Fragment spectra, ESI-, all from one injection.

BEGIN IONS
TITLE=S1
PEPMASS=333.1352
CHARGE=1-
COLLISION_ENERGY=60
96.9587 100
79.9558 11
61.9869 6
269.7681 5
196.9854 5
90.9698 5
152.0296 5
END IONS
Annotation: Best ion formula, uncertain: C13H26NaO6S-. This ion alone may not settle the call. It comes off at 585 s.

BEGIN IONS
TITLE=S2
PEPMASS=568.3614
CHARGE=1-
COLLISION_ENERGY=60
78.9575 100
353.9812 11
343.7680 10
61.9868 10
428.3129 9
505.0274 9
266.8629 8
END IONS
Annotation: Best ion formula, uncertain: C27H55NO9P-. Some main peaks are unassigned, so the spectrum may be mixed. It comes off at 587 s.

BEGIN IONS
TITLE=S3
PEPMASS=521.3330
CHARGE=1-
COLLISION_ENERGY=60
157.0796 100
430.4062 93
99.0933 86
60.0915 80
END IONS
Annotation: Best ion formula, uncertain: C26H49O10-. This scan alone may not settle the call. Some main peaks are unassigned, so the spectrum may be mixed. It comes off at 589 s.

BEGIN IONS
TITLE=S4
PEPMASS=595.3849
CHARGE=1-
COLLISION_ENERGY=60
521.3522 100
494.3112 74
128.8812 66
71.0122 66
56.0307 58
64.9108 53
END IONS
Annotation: Best ion formula, uncertain: C33H55O9-. Some main peaks are unassigned, so the spectrum may be mixed. It comes off at 591 s.

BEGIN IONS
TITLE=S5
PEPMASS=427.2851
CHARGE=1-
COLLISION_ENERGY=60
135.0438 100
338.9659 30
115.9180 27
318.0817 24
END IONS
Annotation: Best ion formula, uncertain: C27H39O4-. It comes off at 591 s.

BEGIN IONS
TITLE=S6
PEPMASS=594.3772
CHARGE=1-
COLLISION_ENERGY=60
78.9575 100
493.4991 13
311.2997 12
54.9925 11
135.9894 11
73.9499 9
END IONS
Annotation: Best ion formula, uncertain: C29H57NO9P-. Some main peaks are unassigned, so the spectrum may be mixed. It comes off at 598 s.

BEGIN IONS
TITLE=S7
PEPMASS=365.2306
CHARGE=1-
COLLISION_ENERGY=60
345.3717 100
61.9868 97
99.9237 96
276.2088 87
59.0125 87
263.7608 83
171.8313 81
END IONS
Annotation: Best ion formula, uncertain: C19H34NaO5-. This ion alone may not settle the call. Some main peaks are unassigned, so the spectrum may be mixed. It comes off at 604 s.

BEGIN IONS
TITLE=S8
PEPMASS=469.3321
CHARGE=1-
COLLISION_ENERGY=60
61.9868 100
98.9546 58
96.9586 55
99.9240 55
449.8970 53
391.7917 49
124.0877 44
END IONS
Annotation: Best ion formula, uncertain: C30H45O4-. Some main peaks are unassigned, so the spectrum may be mixed. It comes off at 613 s.

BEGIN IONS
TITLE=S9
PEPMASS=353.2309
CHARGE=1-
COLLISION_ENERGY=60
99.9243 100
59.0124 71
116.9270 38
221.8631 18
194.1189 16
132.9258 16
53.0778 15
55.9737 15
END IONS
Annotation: Best ion formula, uncertain: C18H34NaO5-. This ion alone may not settle the call. Some main peaks are unassigned, so the spectrum may be mixed. It comes off at 617 s.

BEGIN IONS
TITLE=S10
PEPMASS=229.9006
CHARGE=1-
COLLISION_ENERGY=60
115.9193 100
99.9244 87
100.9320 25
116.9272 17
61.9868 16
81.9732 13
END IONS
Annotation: Likely inorganic or metal-containing ion. It comes off at 628 s.

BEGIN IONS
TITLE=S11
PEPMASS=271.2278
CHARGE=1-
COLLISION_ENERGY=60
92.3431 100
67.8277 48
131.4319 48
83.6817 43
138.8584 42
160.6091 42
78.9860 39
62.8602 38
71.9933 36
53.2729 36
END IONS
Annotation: Best ion formula, uncertain: C16H31O3-. Some main peaks are unassigned, so the spectrum may be mixed. It comes off at 640 s.

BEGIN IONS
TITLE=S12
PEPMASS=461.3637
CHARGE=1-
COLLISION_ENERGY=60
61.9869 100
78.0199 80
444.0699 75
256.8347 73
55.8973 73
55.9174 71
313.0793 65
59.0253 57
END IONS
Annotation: Best ion formula, uncertain: C29H49O4-. Some main peaks are unassigned, so the spectrum may be mixed. It comes off at 649 s.

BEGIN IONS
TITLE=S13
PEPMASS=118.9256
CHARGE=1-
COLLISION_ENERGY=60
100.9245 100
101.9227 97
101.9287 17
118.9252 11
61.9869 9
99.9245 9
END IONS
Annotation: Likely inorganic or metal-containing ion. It comes off at 657 s.

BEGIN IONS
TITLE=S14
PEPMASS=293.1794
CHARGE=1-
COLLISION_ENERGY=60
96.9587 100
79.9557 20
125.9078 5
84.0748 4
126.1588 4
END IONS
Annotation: Ion C14H29O4S-, likely [M-H]- of C14H30O4S; structure open. It comes off at 671 s.

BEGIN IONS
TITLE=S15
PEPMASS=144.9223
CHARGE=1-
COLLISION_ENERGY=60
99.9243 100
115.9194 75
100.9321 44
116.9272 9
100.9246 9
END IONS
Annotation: Likely inorganic or metal-containing ion. It comes off at 674 s.

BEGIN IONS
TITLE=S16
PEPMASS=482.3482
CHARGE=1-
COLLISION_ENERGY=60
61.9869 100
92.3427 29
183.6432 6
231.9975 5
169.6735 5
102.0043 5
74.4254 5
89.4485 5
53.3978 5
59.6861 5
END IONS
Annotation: Best ion formula, uncertain: C27H48NO6-. It comes off at 705 s.

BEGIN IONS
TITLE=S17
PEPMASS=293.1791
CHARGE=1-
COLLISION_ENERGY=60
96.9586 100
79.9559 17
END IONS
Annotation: Ion formula C14H29O4S-; adduct and structure open. This scan alone may not settle the call. It comes off at 709 s.

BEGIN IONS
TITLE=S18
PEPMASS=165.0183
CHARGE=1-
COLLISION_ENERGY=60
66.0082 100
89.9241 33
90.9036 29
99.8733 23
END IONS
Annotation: Likely inorganic or metal-containing ion. It comes off at 713 s.

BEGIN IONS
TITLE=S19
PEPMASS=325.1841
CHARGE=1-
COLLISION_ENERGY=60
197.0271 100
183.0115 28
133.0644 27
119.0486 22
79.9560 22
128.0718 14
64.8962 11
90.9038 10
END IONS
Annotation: Best ion formula, uncertain: C18H29O3S-. This scan alone may not settle the call. It comes off at 728 s.

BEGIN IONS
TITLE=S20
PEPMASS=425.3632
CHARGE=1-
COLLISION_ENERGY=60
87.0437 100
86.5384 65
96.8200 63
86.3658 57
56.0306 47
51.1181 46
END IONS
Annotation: Best ion formula, uncertain: C26H49O4-. This scan alone may not settle the call. Some main peaks are unassigned, so the spectrum may be mixed. It comes off at 730 s.

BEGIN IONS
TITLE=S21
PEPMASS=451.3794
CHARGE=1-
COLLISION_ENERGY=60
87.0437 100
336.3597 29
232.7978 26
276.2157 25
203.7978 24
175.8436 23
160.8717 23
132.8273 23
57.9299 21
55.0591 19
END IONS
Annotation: Best ion formula, uncertain: C28H51O4-. Some main peaks are unassigned, so the spectrum may be mixed. It comes off at 735 s.

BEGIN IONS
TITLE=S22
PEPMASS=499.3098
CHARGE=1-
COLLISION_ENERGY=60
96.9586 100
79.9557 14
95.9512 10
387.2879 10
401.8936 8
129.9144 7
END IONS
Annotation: Best ion formula, uncertain: C27H47O6S-. This ion alone may not settle the call. It comes off at 737 s.

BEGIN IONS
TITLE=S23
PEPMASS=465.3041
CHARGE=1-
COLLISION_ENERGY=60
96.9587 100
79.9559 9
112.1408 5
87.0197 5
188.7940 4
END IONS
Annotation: Ion formula C27H45O4S-; adduct and structure open. It comes off at 741 s.

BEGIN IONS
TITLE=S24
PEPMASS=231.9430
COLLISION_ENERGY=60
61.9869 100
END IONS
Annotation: Likely inorganic or metal-containing ion. It comes off at 750 s.

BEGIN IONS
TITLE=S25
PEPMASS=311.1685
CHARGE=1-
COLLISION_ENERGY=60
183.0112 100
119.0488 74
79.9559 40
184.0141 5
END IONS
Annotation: Ion formula C17H27O3S-; adduct and structure open. This scan alone may not settle the call. It comes off at 752 s.

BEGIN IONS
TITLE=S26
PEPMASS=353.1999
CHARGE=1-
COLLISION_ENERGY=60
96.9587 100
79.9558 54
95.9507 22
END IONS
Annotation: Best ion formula, uncertain: C16H33O6S-. This ion alone may not settle the call. It comes off at 758 s.

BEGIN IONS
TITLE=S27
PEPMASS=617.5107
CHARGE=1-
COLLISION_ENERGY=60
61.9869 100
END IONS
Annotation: Likely inorganic or metal-containing ion. It comes off at 765 s.

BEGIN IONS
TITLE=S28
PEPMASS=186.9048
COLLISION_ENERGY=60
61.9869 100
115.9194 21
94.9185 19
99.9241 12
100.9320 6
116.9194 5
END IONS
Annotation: Likely inorganic or metal-containing ion. It comes off at 765 s.

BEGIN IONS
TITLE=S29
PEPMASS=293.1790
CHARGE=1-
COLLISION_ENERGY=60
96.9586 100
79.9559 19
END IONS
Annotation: Ion formula C14H29O4S-; adduct and structure open. This scan alone may not settle the call. It comes off at 773 s.

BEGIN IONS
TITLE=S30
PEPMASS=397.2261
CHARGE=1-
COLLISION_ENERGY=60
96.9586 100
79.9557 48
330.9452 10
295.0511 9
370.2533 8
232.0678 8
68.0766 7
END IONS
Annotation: Ion formula C18H37O7S-; adduct and structure open. This scan alone may not settle the call. Some main peaks are unassigned, so the spectrum may be mixed. It comes off at 778 s.

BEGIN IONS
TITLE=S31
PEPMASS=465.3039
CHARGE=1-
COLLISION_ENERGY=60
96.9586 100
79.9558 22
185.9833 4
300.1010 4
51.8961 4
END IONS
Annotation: [M-H]- of C27H46O4S; best candidate, uncertain: cholesterol sulfate, CC(C)CCCC(C)C1CCC2C3CC=C4CC(OS(=O)(=O)O)CCC4(C)C3CCC12C. Some main peaks are unassigned, so the spectrum may be mixed. It comes off at 780 s.

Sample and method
Source: Rattus norvegicus
Mass spectrometer: Thermo Q Exactive Orbitrap
Preparation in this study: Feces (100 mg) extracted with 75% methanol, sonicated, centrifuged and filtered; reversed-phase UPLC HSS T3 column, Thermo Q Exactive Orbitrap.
Sample: material: feces; health: CCl4-induced liver fibrosis; treatment: Rhododendron molle extract; time: 2 weeks; dose: 0.07875 g/kg body weight
Data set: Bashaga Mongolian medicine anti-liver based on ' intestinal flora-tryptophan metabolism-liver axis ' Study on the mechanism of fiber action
